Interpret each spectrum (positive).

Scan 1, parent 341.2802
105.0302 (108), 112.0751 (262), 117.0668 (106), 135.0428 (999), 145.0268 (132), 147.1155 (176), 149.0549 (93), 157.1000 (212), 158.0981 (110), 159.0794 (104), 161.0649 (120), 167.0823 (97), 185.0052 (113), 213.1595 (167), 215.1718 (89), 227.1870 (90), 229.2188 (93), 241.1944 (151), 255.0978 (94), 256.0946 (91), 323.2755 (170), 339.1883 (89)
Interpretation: Tentative composition C24H37O+. This scan alone may not settle the call. Some main peaks are unassigned, so the spectrum may be mixed. Retention time: 9.8 min.

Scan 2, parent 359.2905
91.0506 (242), 105.0337 (297, C7H5O+), 105.0679 (226), 107.0845 (428, C8H11+), 109.1025 (366, C8H13+), 131.0841 (190, C10H11+), 133.0989 (274), 135.0793 (243, C9H11O+), 135.1171 (454, C10H15+), 136.1220 (193), 147.1181 (376, C11H15+), 149.1310 (999, C11H17+), 151.1145 (247), 163.0737 (269, C10H11O2+), 163.1134 (190, C11H15O+), 163.1464 (559, C12H19+), 181.1200 (252), 187.1465 (336, C14H19+), 217.1516 (204), 249.1805 (302), 263.1966 (240), 359.2917 (440, C24H39O2+ (precursor))
Interpretation: Tentative composition C24H39O2+. This scan alone may not settle the call. Retention time: 9.8 min.
Ranked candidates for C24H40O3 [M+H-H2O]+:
  Lithocholic acid, CC(CCC(=O)O)C1CCC2C3CCC4CC(O)CCC4(C)C3CCC12C: 0.39
  CC(CCC(=O)O)C1CCC2C3CCC4CCCC(O)C4(C)C3CCC12C: 0.03
  CC(CCC1CCC2C3CCC4CC(O)CCC4(C)C3CCC12C)C(=O)O: 0.03
  something else: 0.55

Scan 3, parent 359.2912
95.0855 (260, C7H11+), 107.0850 (491, C8H11+), 109.1007 (460, C8H13+), 121.1004 (633, C9H13+), 133.0991 (261), 135.1156 (999, C10H15+), 147.1157 (233, C11H15+), 149.1314 (840, C11H17+), 151.1107 (205, C10H15O+), 159.1143 (145), 161.1315 (285, C12H17+), 163.1461 (451), 175.1441 (236), 177.1259 (234, C12H17O+), 177.1614 (250), 181.1210 (206, C11H17O2+), 189.1613 (208), 195.1361 (281, C12H19O2+), 217.1910 (166), 249.1815 (243), 263.1969 (169), 359.2890 (461)
Interpretation: [M+H-H2O]+ of C24H40O3; a weak lead is Lithocholic acid, CC(CCC(=O)O)C1CCC2C3CCC4CC(O)CCC4(C)C3CCC12C or something close to it. Retention time: 10.0 min.
Ranked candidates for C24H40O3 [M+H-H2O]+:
  Lithocholic acid, CC(CCC(=O)O)C1CCC2C3CCC4CC(O)CCC4(C)C3CCC12C: 0.48
  CC(CCC(=O)O)C1CCC2C3CCC4CCCC(O)C4(C)C3CCC12C: 0.04
  CC(CCC1CCC2C3CCC4CC(O)CCC4(C)C3CCC12C)C(=O)O: 0.03
  something else: 0.45

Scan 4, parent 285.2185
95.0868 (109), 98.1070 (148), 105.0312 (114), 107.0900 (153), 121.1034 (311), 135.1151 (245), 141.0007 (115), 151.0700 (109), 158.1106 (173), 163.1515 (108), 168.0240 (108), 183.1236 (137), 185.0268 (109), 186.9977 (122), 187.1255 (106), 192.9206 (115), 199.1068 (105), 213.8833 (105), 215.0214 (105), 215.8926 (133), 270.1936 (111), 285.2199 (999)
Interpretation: Tentative composition C20H29O+. This scan alone may not settle the call. Some main peaks are unassigned, so the spectrum may be mixed. Retention time: 11.1 min.

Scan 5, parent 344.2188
45.9250 (61), 92.0318 (63), 105.0355 (76), 106.0337 (95), 112.0771 (106, C6H10NO+), 117.0732 (59), 133.0681 (63), 135.0426 (999, C8H7O2+), 136.0456 (145), 145.0629 (68, C10H9O+), 149.1387 (61), 154.1170 (82), 163.0784 (70), 167.9698 (59), 169.0963 (63), 188.1519 (60), 205.9351 (63), 209.0934 (61), 227.1798 (60, C17H23+), 265.0978 (85), 273.1487 (60, C17H21O3+ (loss of C4H9N)), 344.2196 (140, C21H30NO3+ (precursor))
Interpretation: Tentative composition C21H30NO3+. Retention time: 9.9 min.
Ranked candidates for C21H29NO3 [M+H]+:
  Piperolein B, O=C(CCCCCCC=Cc1ccc2c(c1)OCO2)N1CCCCC1: 0.20
  something else: 0.80

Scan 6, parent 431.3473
121.0617 (116), 129.0112 (79), 140.1652 (71), 151.0749 (999, C9H11O2+), 152.0780 (177), 157.0451 (78), 159.1219 (93), 165.0874 (135), 172.0361 (76), 177.0900 (108, C11H13O2+), 184.9849 (69), 203.1009 (80), 205.1172 (97), 212.8437 (69), 221.1187 (72, C13H17O3+), 260.0858 (69), 310.8278 (73), 327.2197 (106), 352.1794 (76), 355.1779 (113), 370.1985 (116), 372.1875 (79)
Interpretation: C28H47O3+; most likely C28H46O3 as [M+H]+. No structure assigned. Class: Prenol lipids. This scan alone may not settle the call. Retention time: 10.9 min.

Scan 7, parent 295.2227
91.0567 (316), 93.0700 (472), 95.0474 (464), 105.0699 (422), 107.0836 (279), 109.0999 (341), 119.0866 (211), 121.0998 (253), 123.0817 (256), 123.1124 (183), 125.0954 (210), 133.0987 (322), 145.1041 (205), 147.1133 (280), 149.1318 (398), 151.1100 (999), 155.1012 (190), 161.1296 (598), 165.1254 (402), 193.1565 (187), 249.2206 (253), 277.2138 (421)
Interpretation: Neutral losses: H2O to 277.2138. Tentative formulas, best first: C13H31N2O5+ 0.11. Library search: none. Retention time: 9.9 min.

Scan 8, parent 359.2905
95.0863 (168, C7H11+), 105.0692 (142, C8H9+), 107.0858 (369, C8H11+), 109.1011 (348, C8H13+), 121.1010 (453, C9H13+), 133.0998 (274, C10H13+), 135.1158 (999, C10H15+), 147.1153 (271, C11H15+), 149.0944 (142, C10H13O+), 149.1307 (786, C11H17+), 161.1314 (180, C12H17+), 163.1465 (541, C12H19+), 177.1254 (241, C12H17O+), 177.1613 (390), 181.1210 (151, C11H17O2+), 189.1609 (217), 195.1362 (222, C12H19O2+), 203.1769 (178), 249.1810 (204), 263.1972 (215), 323.2686 (173), 359.2901 (320)
Interpretation: [M+H-H2O]+ of C24H40O3; a weak lead is Lithocholic acid, CC(CCC(=O)O)C1CCC2C3CCC4CC(O)CCC4(C)C3CCC12C or something close to it. Retention time: 10.0 min.
Ranked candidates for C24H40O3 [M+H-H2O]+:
  Lithocholic acid, CC(CCC(=O)O)C1CCC2C3CCC4CC(O)CCC4(C)C3CCC12C: 0.48
  CC(CCC(=O)O)C1CCC2C3CCC4CCCC(O)C4(C)C3CCC12C: 0.04
  CC(CCC1CCC2C3CCC4CC(O)CCC4(C)C3CCC12C)C(=O)O: 0.03
  something else: 0.45

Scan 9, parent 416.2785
107.0848 (133, C8H11+), 117.0668 (43), 119.0848 (999, C9H11+), 120.0875 (112), 133.0635 (51, C9H9O+), 135.0786 (156, C9H11O+), 357.2751 (41, C24H37O2+ (loss of CHNO2)), 416.2800 (59, C25H38NO4+ (precursor))
Interpretation: Tentative composition C25H38NO4+. Retention time: 8.5 min.

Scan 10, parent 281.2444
57.9048 (121), 93.0711 (305, C7H9+), 95.0844 (172, C7H11+), 97.0631 (413, C6H9O+), 97.0990 (181), 105.0686 (188, C8H9+), 107.0853 (307, C8H11+), 109.1004 (290, C8H13+), 111.1131 (213), 121.1009 (351, C9H13+), 123.1131 (124), 125.0955 (207, C8H13O+), 135.1167 (430, C10H15+), 139.1120 (363, C9H15O+), 141.1248 (153), 149.0226 (999), 149.1320 (183, C11H17+), 153.1273 (219, C10H17O+), 163.1457 (344), 167.1405 (145), 177.1589 (163), 247.2357 (166)
Interpretation: The ion is C18H33O2+. This scan alone may not settle the call. Retention time: 10.7 min.

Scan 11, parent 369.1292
90.0405 (82), 117.0337 (191, C8H5O+), 128.0984 (92), 136.0511 (143), 137.0584 (127, C8H9O2+), 143.0508 (117, C10H7O+), 145.0269 (559, C9H5O2+), 149.0595 (118, C9H9O2+), 151.0748 (185, C9H11O2+), 161.0594 (274, C10H9O2+), 165.0713 (122, C13H9+), 177.0528 (999, C10H9O3+), 178.0554 (88), 184.1895 (86), 195.0438 (105, C13H7O2+), 211.0697 (84), 225.0907 (141, C15H13O2+), 253.0840 (203, C16H13O3+), 254.0831 (113), 285.1110 (256, C17H17O4+ (loss of C4H4O2)), 327.2265 (405), 328.2297 (153)
Interpretation: C21H21O6+; most likely C21H20O6 as [M+H]+. No structure assigned. This scan alone may not settle the call. Retention time: 10.8 min.
Ranked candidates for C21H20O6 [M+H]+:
  COc1cc(C=CC(=O)CC(=O)C=Cc2cccc(O)c2OC)ccc1O: 0.10
  COc1ccc(C=CC(=O)CC(=O)C=Cc2cccc(O)c2OC)cc1O: 0.08
  curcumin, COc1cc(C=CC(=O)CC(=O)C=Cc2ccc(O)c(OC)c2)ccc1O: 0.06
  1,7-bis(3-hydroxy-4-methoxyphenyl)hepta-1,6-diene-3,5-dione, COc1ccc(C=CC(=O)CC(=O)C=Cc2ccc(OC)c(O)c2)cc1O: 0.03
  something else: 0.73

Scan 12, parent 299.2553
91.0548 (215, C7H7+), 95.0862 (566, C7H11+), 105.0692 (213, C8H9+), 107.0851 (396, C8H11+), 109.1002 (500, C8H13+), 119.0833 (380), 123.1164 (617, C9H15+), 133.0998 (340, C10H13+), 135.1155 (251, C10H15+), 137.0977 (149, C9H13O+), 141.1270 (999, C9H17O+), 147.1163 (298, C11H15+), 151.1104 (193, C10H15O+), 161.1304 (252), 163.1471 (234, C12H19+), 165.1250 (190), 169.1563 (153), 175.1455 (148), 189.1603 (196), 235.2387 (170), 245.2227 (186), 253.2501 (217, C17H33O+ (loss of CH2O2))
Interpretation: [M+H]+ of C18H34O3; best candidate, uncertain: 10-Oxooctadecanoic acid, CCCCCCCCC(=O)CCCCCCCCC(=O)O. Class: Fatty Acyls. Retention time: 10.7 min.
Ranked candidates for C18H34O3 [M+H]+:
  10-Oxooctadecanoic acid, CCCCCCCCC(=O)CCCCCCCCC(=O)O: 0.61
  something else: 0.39

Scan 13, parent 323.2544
97.0646 (249, C6H9O+), 107.0840 (667), 109.1002 (246), 111.0817 (314, C7H11O+), 121.1000 (999), 122.1041 (239), 123.1151 (301), 125.0955 (328), 135.1158 (447), 149.1307 (710), 153.1271 (305, C10H17O+), 163.1453 (471), 164.1500 (187), 167.1399 (265, C9H20NaO+), 177.1606 (255), 181.1589 (193, C12H21O+), 191.1777 (269), 205.1872 (203), 209.1860 (182, C12H26NaO+), 247.2394 (525), 266.2501 (179), 323.2577 (308, C18H36NaO3+ (precursor))
Interpretation: Tentative composition C18H36NaO3+. Retention time: 10.3 min.
Ranked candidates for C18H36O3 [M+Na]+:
  18-hydroxyoctadecanoic acid, O=C(O)CCCCCCCCCCCCCCCCCO: 0.24
  10(S)-Hydroxyoctadecanoic acid, CCCCCCCCC(O)CCCCCCCCC(=O)O: 0.11
  9-hydroxy-octadecanoate, CCCCCCCCCC(O)CCCCCCCC(=O)O: 0.04
  11-Hydroxystearic acid, CCCCCCCC(O)CCCCCCCCCC(=O)O: 0.04
  something else: 0.57

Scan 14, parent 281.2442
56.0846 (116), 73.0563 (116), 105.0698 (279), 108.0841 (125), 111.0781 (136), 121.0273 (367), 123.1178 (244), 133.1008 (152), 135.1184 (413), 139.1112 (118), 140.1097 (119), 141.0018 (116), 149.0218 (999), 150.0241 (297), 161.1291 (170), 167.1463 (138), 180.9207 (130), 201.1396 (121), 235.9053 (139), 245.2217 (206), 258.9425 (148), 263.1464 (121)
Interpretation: Tentative composition C18H33O2+. This scan alone may not settle the call. Some main peaks are unassigned, so the spectrum may be mixed. Retention time: 10.8 min.

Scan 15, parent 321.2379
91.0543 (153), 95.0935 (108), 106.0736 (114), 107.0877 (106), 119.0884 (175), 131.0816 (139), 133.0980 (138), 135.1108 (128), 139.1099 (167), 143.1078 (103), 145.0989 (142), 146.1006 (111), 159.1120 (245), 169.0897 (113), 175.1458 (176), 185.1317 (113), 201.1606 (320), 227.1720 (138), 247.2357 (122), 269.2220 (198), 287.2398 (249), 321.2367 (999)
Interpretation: Tentative composition C18H34NaO3+. Another ion of the same compound would help confirm this. Retention time: 10.7 min.

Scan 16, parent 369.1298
64.8855 (65), 97.9908 (64), 117.0325 (124, C8H5O+), 145.0268 (445, C9H5O2+), 146.0304 (98), 147.1103 (92), 149.0573 (146), 151.0371 (69), 161.0570 (255), 177.0531 (999, C10H9O3+), 178.0548 (66), 183.1846 (69), 219.0588 (87), 221.0566 (89), 225.0873 (90), 226.0516 (98), 238.0688 (78), 253.0818 (163), 254.0909 (78), 285.1098 (200, C17H17O4+ (loss of C4H4O2)), 327.2258 (366), 328.2292 (103)
Interpretation: Tentative composition C21H21O6+. Retention time: 10.8 min.
Ranked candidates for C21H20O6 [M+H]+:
  COc1cc(C=CC(=O)CC(=O)C=Cc2cccc(O)c2OC)ccc1O: 0.08
  COc1cc(C=CC(=O)CC(=O)C=Cc2cc(O)ccc2OC)ccc1O: 0.06
  COc1ccc(C=CC(=O)CC(=O)C=Cc2ccc(O)c(OC)c2)cc1O: 0.03
  COc1cc(C=CC(=O)CC(=O)C=Cc2ccc(O)c(CO)c2)ccc1O: 0.03
  something else: 0.80

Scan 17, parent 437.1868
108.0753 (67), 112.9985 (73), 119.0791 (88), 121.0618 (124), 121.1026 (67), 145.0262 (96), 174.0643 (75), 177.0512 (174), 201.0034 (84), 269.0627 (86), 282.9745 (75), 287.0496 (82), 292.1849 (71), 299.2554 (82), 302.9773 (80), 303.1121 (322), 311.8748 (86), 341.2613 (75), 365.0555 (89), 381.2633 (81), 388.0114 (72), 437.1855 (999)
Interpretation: Fragments with one fitting formula: 121.1026 C9H13+. Formula: undetermined. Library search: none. Retention time: 8.6 min.

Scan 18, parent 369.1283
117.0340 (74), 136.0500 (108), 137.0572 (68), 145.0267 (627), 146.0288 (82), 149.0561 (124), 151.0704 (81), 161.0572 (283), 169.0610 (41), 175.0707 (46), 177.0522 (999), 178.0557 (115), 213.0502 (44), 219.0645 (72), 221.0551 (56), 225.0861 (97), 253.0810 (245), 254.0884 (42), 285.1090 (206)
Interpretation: Tentative composition C21H21O6+. This scan alone may not settle the call. Some main peaks are unassigned, so the spectrum may be mixed. Retention time: 9.5 min.

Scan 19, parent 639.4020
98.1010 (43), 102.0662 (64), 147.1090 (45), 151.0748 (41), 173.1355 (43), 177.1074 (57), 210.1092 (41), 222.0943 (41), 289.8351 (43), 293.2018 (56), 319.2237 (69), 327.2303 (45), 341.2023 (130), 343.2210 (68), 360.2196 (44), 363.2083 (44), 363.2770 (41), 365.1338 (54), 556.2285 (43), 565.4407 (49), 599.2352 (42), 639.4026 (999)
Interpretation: Tentative composition C33H60NaO10+. Another ion of the same compound would help confirm this. Retention time: 10.1 min.

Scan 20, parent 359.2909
95.0865 (490, C7H11+), 107.0841 (340, C8H11+), 109.1024 (411, C8H13+), 121.1004 (568, C9H13+), 133.1005 (279, C10H13+), 135.0443 (207, C8H7O2+), 135.1163 (999, C10H15+), 137.0966 (251, C9H13O+), 147.1147 (257), 149.1313 (589, C11H17+), 151.1124 (323, C10H15O+), 163.1460 (350), 177.1241 (293), 181.1206 (208, C11H17O2+), 189.1211 (196), 189.1612 (343), 195.1342 (395), 217.1861 (203), 245.2245 (194, C18H29+), 275.1500 (253), 323.2672 (251), 359.2904 (341, C24H39O2+ (precursor))
Interpretation: Tentative composition C24H39O2+. Retention time: 10.3 min.

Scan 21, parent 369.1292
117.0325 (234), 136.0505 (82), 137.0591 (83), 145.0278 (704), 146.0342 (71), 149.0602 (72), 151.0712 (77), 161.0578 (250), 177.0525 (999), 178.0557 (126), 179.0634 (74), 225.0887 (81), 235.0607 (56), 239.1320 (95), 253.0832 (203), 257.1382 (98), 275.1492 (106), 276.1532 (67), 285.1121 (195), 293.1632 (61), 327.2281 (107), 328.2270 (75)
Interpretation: Tentative composition C21H21O6+. This scan alone may not settle the call. Some main peaks are unassigned, so the spectrum may be mixed. Retention time: 10.1 min.

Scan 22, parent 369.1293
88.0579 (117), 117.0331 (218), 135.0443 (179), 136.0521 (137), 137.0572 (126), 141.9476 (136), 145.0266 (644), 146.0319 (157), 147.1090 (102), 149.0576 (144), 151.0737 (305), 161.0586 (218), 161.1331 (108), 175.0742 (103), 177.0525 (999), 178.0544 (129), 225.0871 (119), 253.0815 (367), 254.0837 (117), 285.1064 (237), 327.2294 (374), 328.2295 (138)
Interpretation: Tentative composition C21H21O6+. Some main peaks are unassigned, so the spectrum may be mixed. Retention time: 11.0 min.

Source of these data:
Source: Homo sapiens
Mass spectrometer: maXis
Study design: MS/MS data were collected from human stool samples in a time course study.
Material: stool
Method: maXis instrument, MS/MS
Title: Human Stool Study from Human Stool
Repository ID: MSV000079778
